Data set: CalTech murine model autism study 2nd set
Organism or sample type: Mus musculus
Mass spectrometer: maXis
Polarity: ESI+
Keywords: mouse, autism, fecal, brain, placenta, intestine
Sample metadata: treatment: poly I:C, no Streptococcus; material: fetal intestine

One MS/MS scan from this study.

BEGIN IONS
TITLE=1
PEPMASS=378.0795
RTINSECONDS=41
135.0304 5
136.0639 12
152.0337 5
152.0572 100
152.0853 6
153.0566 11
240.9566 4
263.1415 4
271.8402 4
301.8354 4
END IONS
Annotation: Formula: undetermined. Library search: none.
